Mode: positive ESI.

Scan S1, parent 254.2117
strong (>30%): 67.0567 95.0872 [C7H11+ (loss of C8H17NO2)] 79.0559 [C6H7+ (loss of C9H21NO2)] 121.1015 [C9H13+ (loss of C6H15NO2)] 201.1664 81.0706 [C6H9+ (loss of C9H19NO2)] 109.1032 91.0553 [C7H7+ (loss of C8H21NO2)] 93.0704 [C7H9+ (loss of C8H19NO2)] 135.1206
Call: The ion is C15H28NO2+. (p = 0.99). tR 5.7 min.

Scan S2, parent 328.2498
strong (>30%): 98.9841 247.1957 89.0586 95.0872 [C7H11+] 93.0689 [C7H9+] 275.2013 [C18H27O2+ (loss of 2 H2O + NH3)]
medium (5-30%): 105.0704 [C8H9+] 293.2089 292.2278 [C18H30NO2+ (loss of 2 H2O)] 67.0562
Call: Tentative composition C18H34NO4+. (p = 0.81). tR 5.7 min.

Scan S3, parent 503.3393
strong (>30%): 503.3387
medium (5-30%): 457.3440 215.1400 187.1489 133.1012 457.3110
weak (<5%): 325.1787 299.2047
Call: Tentative composition C30H47O6+. A better scan would help confirm this. tR 5.7 min.

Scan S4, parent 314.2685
strong (>30%): 279.2323 [C18H31O2+ (loss of H2O + NH3)] 95.0851 [C7H11+] 109.1041 261.2182 81.0706 [C6H9+]
medium (5-30%): 93.0695 [C7H9+] 80.0489 107.0882 67.0552 [C5H7+] 91.0553 [C7H7+]
Call: Tentative composition C18H36NO3+. (p = 0.87). tR 5.7 min.

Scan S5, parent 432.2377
strong (>30%): 105.0702 [C8H9+] 387.1797 [C22H27O6+ (loss of C2H7N)] 121.0623 91.0560 [C7H7+]
medium (5-30%): 85.0262 46.0666 [C2H8N+] 99.0440 [C5H7O2+] 281.0951 267.1284 107.0858 [C8H11+]
Call: Tentative composition C24H34NO6+. A better scan would help confirm this. (p = 0.83). tR 5.7 min.

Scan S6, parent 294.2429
strong (>30%): 277.2142 67.0560 93.0699 [C7H9+] 95.0855 [C7H11+ (loss of C11H21NO2)] 133.1006 [C10H13+ (loss of C8H19NO2)] 91.0552 [C7H7+] 55.0568 79.0555 [C6H7+] 81.0695 [C6H9+] 241.1960 [C18H25+ (loss of 2 H2O + NH3)]
Call: The ion is C18H32NO2+. (p = 0.99). tR 5.7 min.

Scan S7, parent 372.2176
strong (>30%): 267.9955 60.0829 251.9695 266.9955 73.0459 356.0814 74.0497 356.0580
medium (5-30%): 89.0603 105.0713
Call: Tentative composition C22H30NO4+. Some main peaks are unassigned, so the spectrum may be mixed. tR 5.7 min.

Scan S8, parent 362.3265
strong (>30%): 362.3261 [precursor] 300.2904 [C18H38NO2+ (loss of C2H6O2)]
medium (5-30%): 256.2647 [C16H34NO+ (loss of C4H10O3)]
weak (<5%): 146.1178 [C7H16NO2+] 132.1012 [C6H14NO2+] 70.0669 344.3105 88.0763 [C4H10NO+] 212.2407 102.0924
Call: [M+H]+ of C20H43NO4; a weak lead is CCCCCCCCCCCCN(CCOCCO)CCOCCO or something close to it. Class: Organonitrogen compounds. (p = 0.55). tR 5.7 min.
Candidates for C20H43NO4 [M+H]+, with the chance of each: CCCCCCCCCCCCN(CCOCCO)CCOCCO (0.55); none of these (0.45)

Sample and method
Source given for the study: unidentified soil organisms
MS platform: TripleTOF 5600
Sample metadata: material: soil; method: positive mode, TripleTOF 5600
Data set: Nitrogen deposition soil samples
Keywords: untargeted soil metabolomics
MassIVE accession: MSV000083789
